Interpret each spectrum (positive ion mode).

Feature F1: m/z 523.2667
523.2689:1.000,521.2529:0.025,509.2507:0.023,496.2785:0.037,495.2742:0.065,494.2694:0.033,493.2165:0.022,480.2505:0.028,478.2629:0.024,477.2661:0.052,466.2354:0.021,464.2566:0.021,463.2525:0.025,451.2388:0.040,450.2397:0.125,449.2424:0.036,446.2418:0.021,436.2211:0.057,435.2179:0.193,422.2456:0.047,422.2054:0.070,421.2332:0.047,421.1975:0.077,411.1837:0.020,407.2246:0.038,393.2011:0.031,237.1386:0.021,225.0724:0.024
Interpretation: Likely formula C32H34N4O3 ([M+H]+, ion C32H35N4O3+). Class: Tetrapyrroles and derivatives. (p = 0.84). Observed at 608 s.
Peak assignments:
- 523.2689: C32H35N4O3+ precursor
- 509.2507: C31H33N4O3+ (loss of CH2)
- 495.2742: C31H35N4O2+ (loss of CO)
- 477.2661: C31H33N4O+ (loss of CH2O2)
- 466.2354: C31H32NO3+ (loss of CH3N3)
- 463.2525: C30H31N4O+ (loss of C2H4O2)
- 451.2388: C30H31N2O2+ (loss of C2H4N2O)
- 450.2397: C31H32NO2+ (loss of CH3N3O)
- 446.2418: C27H32N3O3+ (loss of C5H3N)
- 435.2179: C28H27N4O+ (loss of C4H8O2)
- 421.1975: C27H25N4O+
- 407.2246: C27H27N4+
- 237.1386: C16H17N2+

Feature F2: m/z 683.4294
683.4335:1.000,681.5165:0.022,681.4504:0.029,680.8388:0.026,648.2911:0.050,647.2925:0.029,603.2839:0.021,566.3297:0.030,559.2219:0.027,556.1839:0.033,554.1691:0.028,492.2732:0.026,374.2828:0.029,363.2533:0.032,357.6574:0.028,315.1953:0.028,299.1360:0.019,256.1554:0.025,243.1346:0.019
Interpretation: Ion formula probably C35H64NaO11+. Another ion of the same compound would help confirm this. Observed at 452 s.

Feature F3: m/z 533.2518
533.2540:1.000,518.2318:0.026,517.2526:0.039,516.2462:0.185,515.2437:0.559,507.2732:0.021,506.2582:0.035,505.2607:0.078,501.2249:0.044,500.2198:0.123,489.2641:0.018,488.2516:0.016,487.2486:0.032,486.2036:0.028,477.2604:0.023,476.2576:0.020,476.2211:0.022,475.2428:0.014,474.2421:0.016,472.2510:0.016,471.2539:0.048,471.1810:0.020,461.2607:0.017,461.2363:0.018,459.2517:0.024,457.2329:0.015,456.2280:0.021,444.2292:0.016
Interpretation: Likely formula C33H32N4O3 ([M+H]+, ion C33H33N4O3+). Class: Tetrapyrroles and derivatives. (p = 0.76). Observed at 613 s.
Peak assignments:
- 533.2540: C33H33N4O3+ precursor
- 515.2437: C33H31N4O2+ (loss of H2O)
- 505.2607: C32H33N4O2+ (loss of CO)
- 487.2486: C32H31N4O+ (loss of CH2O2)
- 477.2604: C31H33N4O+ (loss of C2O2)
- 476.2211: C32H30NO3+ (loss of CH3N3)
- 471.2539: C32H31N4+ (loss of CH2O3)
- 459.2517: C31H31N4+ (loss of C2H2O3)

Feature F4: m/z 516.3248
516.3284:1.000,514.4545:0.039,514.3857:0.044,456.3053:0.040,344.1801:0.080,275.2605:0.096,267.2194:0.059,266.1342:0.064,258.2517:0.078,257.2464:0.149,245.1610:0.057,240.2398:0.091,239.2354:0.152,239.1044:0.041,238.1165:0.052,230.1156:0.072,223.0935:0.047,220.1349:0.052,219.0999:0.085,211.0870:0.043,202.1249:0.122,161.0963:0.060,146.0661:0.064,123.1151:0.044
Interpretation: Ion formula probably C28H47NNaO6+. This scan alone may not settle the call. (p = 0.66). Observed at 615 s.
Peak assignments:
- 516.3284: C28H47NNaO6+ precursor
- 456.3053: C26H43NNaO4+ (loss of C2H4O2)
- 344.1801: C18H27NNaO4+
- 266.1342: C12H21NNaO4+
- 257.2464: C16H33O2+
- 239.2354: C16H31O+
- 223.0935: C10H16NaO4+
- 220.1349: C13H18NO2+
- 202.1249: C13H16NO+
- 161.0963: C11H13O+

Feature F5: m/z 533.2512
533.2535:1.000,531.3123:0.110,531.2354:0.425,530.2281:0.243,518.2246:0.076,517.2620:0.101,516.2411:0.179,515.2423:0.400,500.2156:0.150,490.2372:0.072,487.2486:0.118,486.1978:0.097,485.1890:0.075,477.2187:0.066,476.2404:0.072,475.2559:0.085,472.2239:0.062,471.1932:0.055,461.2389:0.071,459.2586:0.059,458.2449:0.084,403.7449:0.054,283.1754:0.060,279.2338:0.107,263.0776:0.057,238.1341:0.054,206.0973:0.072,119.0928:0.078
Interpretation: Ion formula probably C33H33N4O3+. This scan alone may not settle the call. Observed at 607 s.

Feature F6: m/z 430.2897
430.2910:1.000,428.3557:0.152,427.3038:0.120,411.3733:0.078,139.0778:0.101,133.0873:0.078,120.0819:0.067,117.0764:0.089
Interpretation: Ion formula probably C24H41NNaO4+. Another ion of the same compound would help confirm this. Observed at 614 s.

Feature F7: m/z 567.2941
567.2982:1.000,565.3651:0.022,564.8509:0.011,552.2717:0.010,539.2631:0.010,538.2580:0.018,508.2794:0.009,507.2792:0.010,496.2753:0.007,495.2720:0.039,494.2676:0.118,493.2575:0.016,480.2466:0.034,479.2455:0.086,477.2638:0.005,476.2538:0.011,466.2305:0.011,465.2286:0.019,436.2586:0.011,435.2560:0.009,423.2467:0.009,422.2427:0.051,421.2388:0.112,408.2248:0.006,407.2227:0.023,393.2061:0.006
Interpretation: Likely formula C34H38N4O4 ([M+H]+, ion C34H39N4O4+). (p = 0.87). Observed at 491 s.
Peak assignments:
- 567.2982: C34H39N4O4+ precursor
- 539.2631: C32H35N4O4+ (loss of C2H4)
- 507.2792: C32H35N4O2+ (loss of C2H4O2)
- 494.2676: C33H36NO3+ (loss of CH3N3O)
- 493.2575: C31H33N4O2+ (loss of C3H6O2)
- 479.2455: C30H31N4O2+ (loss of C4H8O2)
- 477.2638: C31H33N4O+ (loss of C3H6O3)
- 466.2305: C33H28N3+
- 465.2286: C29H29N4O2+
- 435.2560: C29H31N4+
- 421.2388: C28H29N4+

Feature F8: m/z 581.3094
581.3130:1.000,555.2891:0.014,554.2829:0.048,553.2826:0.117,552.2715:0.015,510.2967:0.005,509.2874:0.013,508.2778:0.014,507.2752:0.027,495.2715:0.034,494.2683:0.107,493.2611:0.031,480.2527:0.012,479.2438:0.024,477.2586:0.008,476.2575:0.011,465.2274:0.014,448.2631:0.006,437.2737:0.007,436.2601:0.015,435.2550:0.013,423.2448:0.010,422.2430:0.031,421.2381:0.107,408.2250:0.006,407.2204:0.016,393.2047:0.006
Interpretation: Likely formula C35H40N4O4 ([M+H]+, ion C35H41N4O4+). (p = 0.82). Observed at 516 s.
Peak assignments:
- 581.3130: C35H41N4O4+ precursor
- 553.2826: C33H37N4O4+ (loss of C2H4)
- 510.2967: C34H40NO3+ (loss of CHN3O)
- 509.2874: C32H37N4O2+ (loss of C3H4O2)
- 507.2752: C32H35N4O2+ (loss of C3H6O2)
- 494.2683: C33H36NO3+ (loss of C2H5N3O)
- 493.2611: C31H33N4O2+ (loss of C4H8O2)
- 480.2527: C32H34NO3+
- 479.2438: C30H31N4O2+
- 477.2586: C32H33N2O2+
- 435.2550: C29H31N4+

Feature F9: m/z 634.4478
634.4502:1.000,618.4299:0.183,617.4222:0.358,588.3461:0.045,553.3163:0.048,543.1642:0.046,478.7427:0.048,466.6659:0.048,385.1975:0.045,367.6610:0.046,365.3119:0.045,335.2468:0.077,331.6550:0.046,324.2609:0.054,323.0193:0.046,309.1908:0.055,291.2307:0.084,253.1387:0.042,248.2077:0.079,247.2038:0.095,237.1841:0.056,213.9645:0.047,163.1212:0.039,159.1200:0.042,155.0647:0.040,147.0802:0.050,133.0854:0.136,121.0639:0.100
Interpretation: Ion formula probably C33H64NO10+. This scan alone may not settle the call. (p = 0.81). Observed at 463 s.
Peak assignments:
- 634.4502: C33H64NO10+ precursor
- 617.4222: C33H61O10+ (loss of NH3)
- 309.1908: C14H29O7+
- 291.2307: C19H31O2+
- 247.2038: C17H27O+
- 237.1841: C15H25O2+
- 147.0802: C10H11O+
- 133.0854: C6H13O3+
- 121.0639: C8H9O+

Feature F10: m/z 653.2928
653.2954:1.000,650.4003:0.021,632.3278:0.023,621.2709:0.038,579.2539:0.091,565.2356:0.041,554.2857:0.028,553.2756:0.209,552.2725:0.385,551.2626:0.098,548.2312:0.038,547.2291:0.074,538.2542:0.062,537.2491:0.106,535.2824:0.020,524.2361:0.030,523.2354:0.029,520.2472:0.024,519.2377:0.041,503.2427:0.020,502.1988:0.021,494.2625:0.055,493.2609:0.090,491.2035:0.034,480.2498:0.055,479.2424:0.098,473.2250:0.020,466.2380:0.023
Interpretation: Likely formula C37H40N4O7 ([M+H]+, ion C37H41N4O7+). Class: Tetrapyrroles and derivatives. (p = 0.80). Observed at 616 s.
Peak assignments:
- 653.2954: C37H41N4O7+ precursor
- 621.2709: C36H37N4O6+ (loss of CH4O)
- 565.2356: C34H33N2O6+ (loss of C3H8N2O)
- 554.2857: C35H40NO5+ (loss of C2HN3O2)
- 551.2626: C33H35N4O4+
- 537.2491: C32H33N4O4+

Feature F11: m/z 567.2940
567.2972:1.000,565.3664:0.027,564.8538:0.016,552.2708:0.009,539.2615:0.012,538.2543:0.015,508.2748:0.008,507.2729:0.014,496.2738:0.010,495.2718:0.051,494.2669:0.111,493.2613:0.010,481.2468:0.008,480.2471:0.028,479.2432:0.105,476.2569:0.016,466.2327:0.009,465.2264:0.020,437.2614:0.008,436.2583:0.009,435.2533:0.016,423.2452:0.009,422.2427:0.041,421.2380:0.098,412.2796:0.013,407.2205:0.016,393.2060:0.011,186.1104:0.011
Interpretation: Likely formula C34H38N4O4 ([M+H]+, ion C34H39N4O4+). Class: Tetrapyrroles and derivatives. (p = 0.86). Observed at 490 s.
Peak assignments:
- 567.2972: C34H39N4O4+ precursor
- 539.2615: C32H35N4O4+ (loss of C2H4)
- 507.2729: C32H35N4O2+ (loss of C2H4O2)
- 494.2669: C33H36NO3+ (loss of CH3N3O)
- 493.2613: C31H33N4O2+ (loss of C3H6O2)
- 479.2432: C30H31N4O2+ (loss of C4H8O2)
- 465.2264: C29H29N4O2+
- 437.2614: C30H33N2O+
- 436.2583: C26H34N3O3+
- 412.2796: C28H34N3+

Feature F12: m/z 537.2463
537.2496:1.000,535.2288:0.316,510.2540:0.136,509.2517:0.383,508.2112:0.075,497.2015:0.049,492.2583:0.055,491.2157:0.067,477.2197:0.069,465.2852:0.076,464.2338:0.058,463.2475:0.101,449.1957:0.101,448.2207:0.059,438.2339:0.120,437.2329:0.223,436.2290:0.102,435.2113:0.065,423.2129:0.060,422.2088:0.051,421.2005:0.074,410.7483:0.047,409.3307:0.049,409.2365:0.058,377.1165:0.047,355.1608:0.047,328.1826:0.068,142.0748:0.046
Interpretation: Ion formula probably C32H33N4O4+. This scan alone may not settle the call. (p = 0.62). Observed at 550 s.
Peak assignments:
- 537.2496: C32H33N4O4+ precursor
- 509.2517: C31H33N4O3+ (loss of CO)
- 477.2197: C31H29N2O3+ (loss of CH4N2O)
- 464.2338: C30H30N3O2+ (loss of C2H3NO2)
- 463.2475: C30H31N4O+ (loss of C2H2O3)
- 449.1957: C28H25N4O2+ (loss of C4H8O2)
- 448.2207: C26H30N3O4+ (loss of C6H3N)
- 437.2329: C28H29N4O+
- 436.2290: C30H30NO2+
- 435.2113: C29H27N2O2+
- 421.2005: C27H25N4O+
- 377.1165: C26H17O3+
- 328.1826: C22H22N3+

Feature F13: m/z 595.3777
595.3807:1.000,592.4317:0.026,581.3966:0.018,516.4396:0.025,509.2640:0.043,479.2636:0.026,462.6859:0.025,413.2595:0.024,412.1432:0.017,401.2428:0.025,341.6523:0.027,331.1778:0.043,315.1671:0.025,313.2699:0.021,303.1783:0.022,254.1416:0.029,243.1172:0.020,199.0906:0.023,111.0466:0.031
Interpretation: Ion formula probably C31H56NaO9+. Another ion of the same compound would help confirm this. Observed at 451 s.

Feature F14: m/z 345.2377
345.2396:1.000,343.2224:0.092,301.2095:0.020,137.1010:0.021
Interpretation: Ion formula probably C20H34NaO3+. Another ion of the same compound would help confirm this. Observed at 557 s.

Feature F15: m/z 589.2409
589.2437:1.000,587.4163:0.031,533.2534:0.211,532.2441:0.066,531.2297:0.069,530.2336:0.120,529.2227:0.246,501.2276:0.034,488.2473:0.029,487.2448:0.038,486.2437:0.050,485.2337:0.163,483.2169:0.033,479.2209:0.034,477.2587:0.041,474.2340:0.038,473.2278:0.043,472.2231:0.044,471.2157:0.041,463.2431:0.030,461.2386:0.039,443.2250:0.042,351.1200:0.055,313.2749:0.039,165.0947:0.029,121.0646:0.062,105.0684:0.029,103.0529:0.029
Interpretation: Ion formula probably C32H38NaO9+. (p = 0.77). Observed at 598 s.
Peak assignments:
- 589.2437: C32H38NaO9+ precursor
- 121.0646: C8H9O+

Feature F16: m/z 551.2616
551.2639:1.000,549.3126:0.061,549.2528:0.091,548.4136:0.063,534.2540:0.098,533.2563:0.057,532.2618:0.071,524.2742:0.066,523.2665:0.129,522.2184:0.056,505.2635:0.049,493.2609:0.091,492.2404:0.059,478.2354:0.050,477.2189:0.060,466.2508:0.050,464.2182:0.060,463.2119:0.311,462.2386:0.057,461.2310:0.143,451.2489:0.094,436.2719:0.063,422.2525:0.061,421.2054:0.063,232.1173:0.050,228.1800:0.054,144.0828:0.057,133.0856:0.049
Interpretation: Ion formula probably C30H40NaO8+. (p = 0.53). Observed at 524 s.
Peak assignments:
- 551.2639: C30H40NaO8+ precursor
- 533.2563: C30H38NaO7+ (loss of H2O)
- 523.2665: C29H40NaO7+ (loss of CO)
- 421.2054: C26H29O5+

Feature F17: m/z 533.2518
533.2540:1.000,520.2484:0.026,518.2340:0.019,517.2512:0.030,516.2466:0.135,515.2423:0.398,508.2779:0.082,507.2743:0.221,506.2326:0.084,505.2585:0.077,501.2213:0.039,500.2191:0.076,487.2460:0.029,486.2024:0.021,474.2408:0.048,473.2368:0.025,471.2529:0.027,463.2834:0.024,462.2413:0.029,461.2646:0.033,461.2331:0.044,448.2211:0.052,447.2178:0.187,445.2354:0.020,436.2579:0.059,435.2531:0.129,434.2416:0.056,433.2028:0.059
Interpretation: Likely formula C33H32N4O3 ([M+H]+, ion C33H33N4O3+). Class: Tetrapyrroles and derivatives. This scan alone may not settle the call. (p = 0.75). Observed at 615 s.
Peak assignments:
- 533.2540: C33H33N4O3+ precursor
- 515.2423: C33H31N4O2+ (loss of H2O)
- 505.2585: C32H33N4O2+ (loss of CO)
- 487.2460: C32H31N4O+ (loss of CH2O2)
- 473.2368: C31H29N4O+ (loss of C2H4O2)
- 471.2529: C32H31N4+ (loss of CH2O3)
- 462.2413: C32H32NO2+ (loss of CHN3O)
- 461.2646: C31H33N4+ (loss of C2O3)
- 461.2331: C30H29N4O+ (loss of C3H4O2)
- 447.2178: C29H27N4O+ (loss of C4H6O2)
- 435.2531: C29H31N4+ (loss of C4H2O3)
- 433.2028: C28H25N4O+

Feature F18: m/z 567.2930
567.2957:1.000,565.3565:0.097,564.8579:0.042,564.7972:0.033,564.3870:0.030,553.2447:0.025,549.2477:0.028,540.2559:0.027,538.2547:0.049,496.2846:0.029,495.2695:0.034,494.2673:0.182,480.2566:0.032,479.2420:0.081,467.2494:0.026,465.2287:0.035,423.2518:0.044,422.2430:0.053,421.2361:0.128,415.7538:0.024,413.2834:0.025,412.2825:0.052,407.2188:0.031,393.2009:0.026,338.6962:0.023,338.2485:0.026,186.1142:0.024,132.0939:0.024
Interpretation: Ion formula probably C34H39N4O4+. This scan alone may not settle the call. (p = 0.59). Observed at 473 s.
Peak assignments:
- 567.2957: C34H39N4O4+ precursor
- 496.2846: C33H38NO3+ (loss of CHN3O)
- 494.2673: C33H36NO3+ (loss of CH3N3O)
- 480.2566: C32H34NO3+ (loss of C2H5N3O)
- 479.2420: C30H31N4O2+ (loss of C4H8O2)
- 467.2494: C29H31N4O2+
- 465.2287: C29H29N4O2+
- 393.2009: C27H25N2O+
- 338.2485: C23H32NO+
- 186.1142: C9H16NO3+

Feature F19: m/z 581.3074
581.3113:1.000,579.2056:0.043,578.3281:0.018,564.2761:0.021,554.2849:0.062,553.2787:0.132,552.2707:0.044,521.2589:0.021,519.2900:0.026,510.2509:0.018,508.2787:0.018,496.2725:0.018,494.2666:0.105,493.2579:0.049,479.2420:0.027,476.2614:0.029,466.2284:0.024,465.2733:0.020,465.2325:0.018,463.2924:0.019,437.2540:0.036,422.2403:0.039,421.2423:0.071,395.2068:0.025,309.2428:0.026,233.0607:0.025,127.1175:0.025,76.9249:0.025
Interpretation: Ion formula probably C35H41N4O4+. This scan alone may not settle the call. (p = 0.61). Observed at 504 s.
Peak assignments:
- 581.3113: C35H41N4O4+ precursor
- 553.2787: C33H37N4O4+ (loss of C2H4)
- 521.2589: C32H33N4O3+ (loss of C3H8O)
- 510.2509: C35H32N3O+ (loss of H9NO3)
- 494.2666: C33H36NO3+ (loss of C2H5N3O)
- 493.2579: C31H33N4O2+ (loss of C4H8O2)
- 479.2420: C30H31N4O2+
- 476.2614: C33H34NO2+
- 466.2284: C33H28N3+
- 465.2733: C28H37N2O4+
- 422.2403: C25H32N3O3+
- 395.2068: C22H27N4O3+
- 309.2428: C19H33O3+
- 233.0607: C16H9O2+

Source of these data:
Sample origin: Cyanobacteria
Instrument: maXis
Preparation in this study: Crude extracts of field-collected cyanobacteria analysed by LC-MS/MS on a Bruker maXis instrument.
Method: maXis LC-MS/MS
Material: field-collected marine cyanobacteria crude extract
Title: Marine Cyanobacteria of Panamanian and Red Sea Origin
Tags: cyanobacteria
Repository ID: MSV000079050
